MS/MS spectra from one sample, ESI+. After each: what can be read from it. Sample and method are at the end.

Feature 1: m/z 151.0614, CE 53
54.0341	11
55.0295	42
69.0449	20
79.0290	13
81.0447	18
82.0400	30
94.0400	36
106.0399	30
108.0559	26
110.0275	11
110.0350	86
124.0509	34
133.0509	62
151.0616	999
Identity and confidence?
Composition C5H12NO2S+; not identified further. What was isolated is the M+1 isotope of that ion. RT 15.8 min.

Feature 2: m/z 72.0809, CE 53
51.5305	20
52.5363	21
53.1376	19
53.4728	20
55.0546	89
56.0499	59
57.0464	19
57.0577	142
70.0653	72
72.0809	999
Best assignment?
Composition C4H10N+; not identified further. RT 15.8 min.
Assigned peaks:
- 55.0546: C4H7+
- 56.0499: C3H6N+
- 72.0809: precursor

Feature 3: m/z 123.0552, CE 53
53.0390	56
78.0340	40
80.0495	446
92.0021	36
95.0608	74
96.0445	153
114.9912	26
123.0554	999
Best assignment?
Tentatively Nicotinamide, NC(=O)c1cccnc1 (C6H6N2O, [M+H]+). Likely class: Pyridines and derivatives. RT 15.8 min.
Possible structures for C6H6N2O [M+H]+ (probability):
- Nicotinamide, NC(=O)c1cccnc1: 0.63
- not listed: 0.37
Assigned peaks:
- 53.0390: C4H5+
- 78.0340: C5H4N+
- 80.0495: C5H6N+
- 95.0608: C5H7N2+
- 96.0445: C5H6NO+
- 123.0554: precursor

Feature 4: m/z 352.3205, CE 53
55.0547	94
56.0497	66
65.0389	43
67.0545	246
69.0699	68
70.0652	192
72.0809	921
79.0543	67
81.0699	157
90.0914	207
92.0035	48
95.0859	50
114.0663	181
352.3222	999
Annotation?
Tentatively 2-(dimethylamino)ethyl (9Z,12Z)-octadeca-9,12-dienoate, CCCCCC=CCC=CCCCCCCCC(=O)OCCN(C)C or a related isomer (C22H41NO2, [M+H]+). Likely class: Fatty Acyls. RT 15.8 min.
Possible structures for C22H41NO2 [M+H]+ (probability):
- 2-(dimethylamino)ethyl (9Z,12Z)-octadeca-9,12-dienoate, CCCCCC=CCC=CCCCCCCCC(=O)OCCN(C)C: 0.56
- N-(1-hydroxybutan-2-yl)octadeca-9,12-dienamide, CCCCCC=CCC=CCCCCCCCC(=O)NC(CC)CO: 0.05
- not listed: 0.39
Assigned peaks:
- 55.0547: C4H7+
- 56.0497: C3H6N+
- 65.0389: C5H5+
- 67.0545: C5H7+
- 69.0699: C5H9+
- 70.0652: C4H8N+
- 72.0809: C4H10N+
- 79.0543: C6H7+
- 81.0699: C6H9+
- 90.0914: C4H12NO+
- 95.0859: C7H11+
- 352.3222: precursor

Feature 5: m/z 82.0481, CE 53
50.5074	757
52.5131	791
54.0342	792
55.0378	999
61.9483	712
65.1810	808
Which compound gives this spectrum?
Composition C4H5N2+; not identified further. What was isolated is the M+1 isotope of that ion. RT 15.8 min.

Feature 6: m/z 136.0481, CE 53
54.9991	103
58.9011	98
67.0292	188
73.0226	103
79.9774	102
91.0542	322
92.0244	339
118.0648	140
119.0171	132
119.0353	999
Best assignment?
Composition C4H7N3NaO+; not identified further. This ion alone may not settle the call. The spectrum may be mixed. RT 15.7 min.

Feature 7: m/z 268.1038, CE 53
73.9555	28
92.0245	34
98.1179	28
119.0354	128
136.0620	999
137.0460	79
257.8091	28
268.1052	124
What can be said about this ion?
Likely Adenosine, Nc1ncnc2c1ncn2C1OC(CO)C(O)C1O (C10H13N5O4, [M+H]+). Likely class: Purine nucleosides. RT 15.8 min.
Possible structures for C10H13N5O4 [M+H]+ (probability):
- Adenosine, Nc1ncnc2c1ncn2C1OC(CO)C(O)C1O: 0.84
- not listed: 0.16
Assigned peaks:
- 119.0354: C5H3N4+
- 136.0620: C5H6N5+ protonated adenine
- 137.0460: C5H5N4O+
- 268.1052: precursor

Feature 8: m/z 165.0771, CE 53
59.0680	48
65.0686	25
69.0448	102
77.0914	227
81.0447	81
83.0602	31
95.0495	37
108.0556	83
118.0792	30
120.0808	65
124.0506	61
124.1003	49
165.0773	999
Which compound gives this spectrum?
C7H9N4O+; most likely C7H8N4O as [M+H]+. No structure assigned. RT 15.7 min.

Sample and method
Sample origin: Mus musculus
MS platform: Thermo Q Exactive Orbitrap
Material: duodenum intestinal content
Dose: 3 µg per mouse
Time: 4 h after injection
Treatment: intracerebroventricular leptin
Run details: sample source: Intestinal content; chromatography: HILIC; Merck SeQuant ZIC-HILIC (150 x 2.1 mm, 5 µm)
Title: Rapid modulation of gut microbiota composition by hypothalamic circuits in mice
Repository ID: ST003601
